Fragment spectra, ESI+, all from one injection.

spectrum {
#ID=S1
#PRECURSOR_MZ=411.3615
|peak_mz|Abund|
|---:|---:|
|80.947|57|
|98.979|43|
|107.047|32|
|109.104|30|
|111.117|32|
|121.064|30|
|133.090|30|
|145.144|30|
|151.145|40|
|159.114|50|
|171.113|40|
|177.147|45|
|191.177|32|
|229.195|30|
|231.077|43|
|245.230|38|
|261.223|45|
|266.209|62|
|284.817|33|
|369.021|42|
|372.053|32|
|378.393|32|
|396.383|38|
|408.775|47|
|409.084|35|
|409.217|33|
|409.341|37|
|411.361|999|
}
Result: Ion formula probably C29H47O+. A better scan would help confirm this. RT = 540 s

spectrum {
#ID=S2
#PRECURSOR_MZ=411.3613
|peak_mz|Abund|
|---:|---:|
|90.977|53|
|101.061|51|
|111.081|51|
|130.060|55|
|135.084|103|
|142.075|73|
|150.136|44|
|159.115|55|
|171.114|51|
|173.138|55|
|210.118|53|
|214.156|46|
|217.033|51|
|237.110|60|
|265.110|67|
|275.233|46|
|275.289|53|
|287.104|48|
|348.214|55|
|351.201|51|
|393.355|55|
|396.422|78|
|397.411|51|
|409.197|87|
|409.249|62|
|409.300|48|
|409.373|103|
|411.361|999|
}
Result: Composition C29H47O+; not identified further. A better scan would help confirm this. RT = 541 s

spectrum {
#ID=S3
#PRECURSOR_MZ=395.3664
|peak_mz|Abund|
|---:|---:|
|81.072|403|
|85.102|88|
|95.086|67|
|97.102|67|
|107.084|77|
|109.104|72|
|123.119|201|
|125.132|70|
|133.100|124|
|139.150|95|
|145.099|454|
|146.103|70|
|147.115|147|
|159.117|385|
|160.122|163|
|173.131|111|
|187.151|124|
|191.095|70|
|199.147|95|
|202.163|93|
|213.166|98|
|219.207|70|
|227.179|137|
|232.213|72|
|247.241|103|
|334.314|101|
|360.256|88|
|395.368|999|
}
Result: Ion formula probably C29H47+. RT = 546 s

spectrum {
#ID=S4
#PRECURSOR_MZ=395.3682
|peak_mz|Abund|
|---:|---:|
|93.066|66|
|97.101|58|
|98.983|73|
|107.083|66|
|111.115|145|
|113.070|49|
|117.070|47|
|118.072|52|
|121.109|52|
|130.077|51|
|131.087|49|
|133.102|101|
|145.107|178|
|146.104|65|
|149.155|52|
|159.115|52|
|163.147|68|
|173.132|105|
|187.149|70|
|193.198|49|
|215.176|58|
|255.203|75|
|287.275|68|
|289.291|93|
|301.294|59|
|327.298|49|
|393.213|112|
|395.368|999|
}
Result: By mass alone: 173.132 C13H17+, 163.147 C12H19+, 145.107 C5H13N4O+, 113.070 C5H9N2O+, 97.101 C7H13+. RT = 547 s

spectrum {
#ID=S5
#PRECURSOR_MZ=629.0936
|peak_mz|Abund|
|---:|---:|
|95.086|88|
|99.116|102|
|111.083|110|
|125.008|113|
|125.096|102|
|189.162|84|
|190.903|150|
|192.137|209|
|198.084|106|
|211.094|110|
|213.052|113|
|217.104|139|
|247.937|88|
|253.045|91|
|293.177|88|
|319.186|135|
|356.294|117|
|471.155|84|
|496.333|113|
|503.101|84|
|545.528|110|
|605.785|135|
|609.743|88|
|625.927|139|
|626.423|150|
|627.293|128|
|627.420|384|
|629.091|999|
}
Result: By mass alone: 125.096 C8H13O+, 99.116 C7H15+, 95.086 C7H11+. RT = 549 s

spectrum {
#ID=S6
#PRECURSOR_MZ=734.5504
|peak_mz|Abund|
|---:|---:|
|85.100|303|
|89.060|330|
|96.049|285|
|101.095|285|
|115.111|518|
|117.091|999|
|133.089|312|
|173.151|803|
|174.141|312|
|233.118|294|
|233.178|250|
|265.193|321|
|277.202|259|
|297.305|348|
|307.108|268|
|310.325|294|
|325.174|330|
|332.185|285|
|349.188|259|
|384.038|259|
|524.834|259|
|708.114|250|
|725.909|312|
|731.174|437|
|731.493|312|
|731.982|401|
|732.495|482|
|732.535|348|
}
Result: By mass alone: 117.091 C6H13O2+, 85.100 C6H13+. RT = 559 s

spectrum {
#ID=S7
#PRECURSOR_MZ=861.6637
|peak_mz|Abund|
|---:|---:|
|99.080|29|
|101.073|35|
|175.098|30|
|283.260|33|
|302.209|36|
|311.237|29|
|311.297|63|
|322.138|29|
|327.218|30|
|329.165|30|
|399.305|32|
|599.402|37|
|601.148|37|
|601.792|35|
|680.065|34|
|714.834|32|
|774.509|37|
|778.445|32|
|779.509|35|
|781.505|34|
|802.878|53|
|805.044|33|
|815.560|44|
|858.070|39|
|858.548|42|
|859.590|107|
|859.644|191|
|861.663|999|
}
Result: By mass alone: 99.080 C6H11O+. RT = 565 s

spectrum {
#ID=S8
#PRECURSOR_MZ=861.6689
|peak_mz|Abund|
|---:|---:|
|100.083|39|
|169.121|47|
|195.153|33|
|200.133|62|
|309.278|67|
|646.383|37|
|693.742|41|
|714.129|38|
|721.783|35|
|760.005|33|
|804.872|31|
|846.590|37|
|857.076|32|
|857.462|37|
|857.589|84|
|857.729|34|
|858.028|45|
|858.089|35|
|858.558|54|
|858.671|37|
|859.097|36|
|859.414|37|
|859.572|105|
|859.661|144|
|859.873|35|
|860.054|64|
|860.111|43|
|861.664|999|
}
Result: By mass alone: 169.121 C10H17O2+. RT = 565 s
